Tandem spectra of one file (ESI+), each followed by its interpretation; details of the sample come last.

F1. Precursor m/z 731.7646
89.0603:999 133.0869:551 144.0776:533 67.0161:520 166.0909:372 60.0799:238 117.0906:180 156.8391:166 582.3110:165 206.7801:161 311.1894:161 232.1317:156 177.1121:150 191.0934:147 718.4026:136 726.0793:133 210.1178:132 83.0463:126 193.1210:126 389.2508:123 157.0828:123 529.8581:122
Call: Unassigned. It comes off at 13.1 min.

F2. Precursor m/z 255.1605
195.1378:999[C12H19O2+ loss of C2H4O2] 57.0705:236[C4H9+] 149.1312:229 139.0758:221[C8H11O2+] 83.0852:172[C6H11+] 109.1012:171[C8H13+] 137.0977:163 191.1428:139[C13H19O+ loss of CH2O2 + H2O] 84.9591:134 237.1852:99 71.0875:98 167.1411:97 135.0783:92 238.9610:83 193.1575:82[C13H21O+ loss of CH2O3] 95.0847:66[C7H11+] 113.0598:65[C6H9O2+] 209.1544:63[C13H21O2+ loss of CH2O2] 175.1493:52 69.0700:44[C5H9+] 223.0307:43 77.0364:39
Call: C14H23O4+; most likely C14H22O4 as [M+H]+. No structure assigned. It comes off at 13.0 min.

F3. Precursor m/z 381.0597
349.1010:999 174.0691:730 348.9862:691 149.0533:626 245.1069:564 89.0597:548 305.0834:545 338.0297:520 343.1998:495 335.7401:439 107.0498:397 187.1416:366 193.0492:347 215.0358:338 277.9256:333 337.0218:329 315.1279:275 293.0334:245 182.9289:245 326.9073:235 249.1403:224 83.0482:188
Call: Unknown. It comes off at 13.0 min.

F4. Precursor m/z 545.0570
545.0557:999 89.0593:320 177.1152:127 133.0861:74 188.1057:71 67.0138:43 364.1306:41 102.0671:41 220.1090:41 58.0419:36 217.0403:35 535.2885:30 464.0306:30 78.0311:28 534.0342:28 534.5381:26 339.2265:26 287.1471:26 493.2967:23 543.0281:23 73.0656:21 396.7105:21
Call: No confident match or formula. It comes off at 13.0 min.

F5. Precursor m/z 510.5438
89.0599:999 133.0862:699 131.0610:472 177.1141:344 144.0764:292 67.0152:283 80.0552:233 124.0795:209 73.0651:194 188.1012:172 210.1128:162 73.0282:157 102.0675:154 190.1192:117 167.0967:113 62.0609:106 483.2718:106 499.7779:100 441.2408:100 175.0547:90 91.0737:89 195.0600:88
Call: No confident match or formula. It comes off at 12.9 min.

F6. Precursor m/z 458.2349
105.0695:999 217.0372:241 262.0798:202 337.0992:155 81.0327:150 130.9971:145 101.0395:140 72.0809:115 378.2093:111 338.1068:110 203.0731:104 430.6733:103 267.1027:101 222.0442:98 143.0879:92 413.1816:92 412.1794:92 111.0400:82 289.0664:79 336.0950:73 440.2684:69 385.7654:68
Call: Unassigned. It comes off at 13.4 min.

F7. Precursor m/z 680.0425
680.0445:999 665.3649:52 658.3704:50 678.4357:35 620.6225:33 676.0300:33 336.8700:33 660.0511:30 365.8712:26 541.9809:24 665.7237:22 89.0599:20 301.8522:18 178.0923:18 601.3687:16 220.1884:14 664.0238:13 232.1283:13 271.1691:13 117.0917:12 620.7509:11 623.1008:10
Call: No annotation. It comes off at 12.9 min.

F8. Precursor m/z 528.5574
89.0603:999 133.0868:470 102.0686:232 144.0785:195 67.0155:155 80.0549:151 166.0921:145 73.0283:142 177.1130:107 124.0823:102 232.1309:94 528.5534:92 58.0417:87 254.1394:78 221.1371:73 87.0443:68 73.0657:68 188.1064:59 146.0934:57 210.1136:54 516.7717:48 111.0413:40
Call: Unknown. It comes off at 13.0 min.

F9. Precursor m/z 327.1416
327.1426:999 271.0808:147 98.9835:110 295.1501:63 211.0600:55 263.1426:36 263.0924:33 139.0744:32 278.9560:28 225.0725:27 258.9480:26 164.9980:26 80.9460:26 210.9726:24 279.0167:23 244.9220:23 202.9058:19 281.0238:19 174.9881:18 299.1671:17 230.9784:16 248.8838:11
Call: Ion formula C14H24NaO7+; adduct and structure open. This ion alone may not settle the call. It comes off at 13.5 min.

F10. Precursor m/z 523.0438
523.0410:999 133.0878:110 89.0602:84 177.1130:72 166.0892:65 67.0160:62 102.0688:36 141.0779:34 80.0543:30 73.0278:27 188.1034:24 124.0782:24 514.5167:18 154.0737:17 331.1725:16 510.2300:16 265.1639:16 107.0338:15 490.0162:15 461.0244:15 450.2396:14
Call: No confident match or formula. It comes off at 12.9 min.

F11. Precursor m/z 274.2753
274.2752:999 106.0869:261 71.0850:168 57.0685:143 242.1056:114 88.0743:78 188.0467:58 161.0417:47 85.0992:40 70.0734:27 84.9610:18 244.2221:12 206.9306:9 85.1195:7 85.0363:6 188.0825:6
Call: C16H36NO2+; most likely C16H35NO2 as [M+H]+. No structure assigned. It comes off at 13.1 min.

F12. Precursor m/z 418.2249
105.0702:999[C8H9+] 121.0634:544 69.0346:242[C4H5O+] 147.0658:236[C6H11O4+] 129.0547:142[C6H9O3+] 111.0431:135[C6H7O2+] 276.7300:87 382.1822:86 226.1214:77[C15H16NO+] 133.0904:75 264.1071:64 121.0997:53 246.0827:51 297.1459:37 145.1195:36 387.1755:35 119.0525:35 211.0111:35 89.0595:28 299.2226:27 401.0694:27 214.9129:27
Call: Ion formula probably C23H32NO6+. It comes off at 13.4 min.
Ranked candidates for C23H28O6 [M+NH4]+: 0.08 Cc1ccc(C2OC(C(O)CO)C3OC(c4ccc(C)cc4)OC(C)C3O2)cc1 (in silico); 0.04 Cc1ccc(C2COC3COC(c4ccc(C)cc4)OC3C(C(O)CO)O2)cc1; 0.04 Cc1ccc(C2OC3COC(c4ccc(C)c(C)c4)OC3C(C(O)CO)O2)cc1; 0.84 other

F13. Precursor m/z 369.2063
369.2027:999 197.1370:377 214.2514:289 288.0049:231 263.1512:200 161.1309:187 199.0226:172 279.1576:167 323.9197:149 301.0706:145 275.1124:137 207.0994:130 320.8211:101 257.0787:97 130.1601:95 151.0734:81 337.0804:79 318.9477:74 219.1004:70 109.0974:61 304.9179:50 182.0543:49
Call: Ion formula probably C21H30NaO4+. This ion alone may not settle the call. It comes off at 13.2 min.

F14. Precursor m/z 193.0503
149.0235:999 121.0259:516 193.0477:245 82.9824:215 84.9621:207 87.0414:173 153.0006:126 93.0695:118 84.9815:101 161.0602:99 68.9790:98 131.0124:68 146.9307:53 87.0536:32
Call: C10H9O4+; most likely C10H8O4 as [M+H]+. No structure assigned. It comes off at 13.0 min.

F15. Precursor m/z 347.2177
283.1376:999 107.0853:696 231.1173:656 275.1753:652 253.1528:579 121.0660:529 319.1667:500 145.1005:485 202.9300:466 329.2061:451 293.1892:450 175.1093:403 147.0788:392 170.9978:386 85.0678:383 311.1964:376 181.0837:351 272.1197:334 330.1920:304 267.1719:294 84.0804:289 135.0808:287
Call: Precursor loses H2O to 329.2061, 2 H2O to 311.1964. It comes off at 13.2 min.

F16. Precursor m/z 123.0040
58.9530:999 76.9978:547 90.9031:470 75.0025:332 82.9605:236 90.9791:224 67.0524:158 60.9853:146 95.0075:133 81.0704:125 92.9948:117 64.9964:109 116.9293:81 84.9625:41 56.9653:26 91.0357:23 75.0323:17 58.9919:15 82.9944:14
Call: Reads as inorganic or metal-containing ion. A better scan would help confirm this. It comes off at 13.5 min.

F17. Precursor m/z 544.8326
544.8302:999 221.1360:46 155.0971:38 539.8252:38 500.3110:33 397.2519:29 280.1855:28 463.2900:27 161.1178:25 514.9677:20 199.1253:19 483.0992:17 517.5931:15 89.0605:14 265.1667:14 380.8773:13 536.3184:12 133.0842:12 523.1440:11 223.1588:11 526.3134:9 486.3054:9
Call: No confident match or formula. It comes off at 13.1 min.

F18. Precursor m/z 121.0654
93.0695:999[C7H9+ loss of CO] 88.9526:706 77.0381:640[C6H5+ loss of C2H4O] 91.0544:458[C7H7+ loss of CH2O] 75.0016:188 121.0650:112[C8H9O+ precursor] 67.0522:107 90.9957:106 86.9593:75 103.0354:67 104.9802:63 82.9596:53 72.9849:39 91.0983:20 67.0663:18 93.1091:16 86.9795:10
Call: Ion formula probably C8H9O+. A better scan would help confirm this. It comes off at 13.4 min.

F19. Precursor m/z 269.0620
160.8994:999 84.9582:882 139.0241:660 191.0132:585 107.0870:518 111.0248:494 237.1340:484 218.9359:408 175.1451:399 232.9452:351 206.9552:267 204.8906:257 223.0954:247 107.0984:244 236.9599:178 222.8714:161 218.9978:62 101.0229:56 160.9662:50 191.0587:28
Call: Precursor loses C6H6 to 191.0132. It comes off at 13.3 min.

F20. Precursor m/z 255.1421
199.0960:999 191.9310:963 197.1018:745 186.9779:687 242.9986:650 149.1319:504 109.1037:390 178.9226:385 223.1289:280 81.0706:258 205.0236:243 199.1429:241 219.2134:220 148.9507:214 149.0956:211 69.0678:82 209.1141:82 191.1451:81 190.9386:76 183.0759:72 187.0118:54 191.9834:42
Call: No confident match or formula. It comes off at 13.5 min.

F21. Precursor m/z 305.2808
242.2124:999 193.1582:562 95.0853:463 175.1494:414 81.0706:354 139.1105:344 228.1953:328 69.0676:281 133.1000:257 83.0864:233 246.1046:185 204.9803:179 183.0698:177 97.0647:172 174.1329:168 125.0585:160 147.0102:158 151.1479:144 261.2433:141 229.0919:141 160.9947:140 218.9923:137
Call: Formula candidates: C16H37N2O3+ 0.12. It comes off at 13.3 min.

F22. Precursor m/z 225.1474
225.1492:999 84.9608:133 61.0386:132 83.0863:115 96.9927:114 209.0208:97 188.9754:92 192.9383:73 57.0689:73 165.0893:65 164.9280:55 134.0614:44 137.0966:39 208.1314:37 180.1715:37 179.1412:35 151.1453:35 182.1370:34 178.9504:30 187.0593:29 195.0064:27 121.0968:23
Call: Precursor loses CH2O2 to 179.1412, C2H2O3 to 151.1453. It comes off at 13.5 min.

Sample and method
Sample origin: Mus musculus
Mass spectrometer: 6545 Q-TOF LC/MS
This injection: treatment: ARDS, sham treatment; health: ARDS; material: bronchoalveolar lavage fluid; latitude and longitude as deposited: 40.00 N, 83.02 W; extract: chloroform-methanol-water (1:3:1)
Data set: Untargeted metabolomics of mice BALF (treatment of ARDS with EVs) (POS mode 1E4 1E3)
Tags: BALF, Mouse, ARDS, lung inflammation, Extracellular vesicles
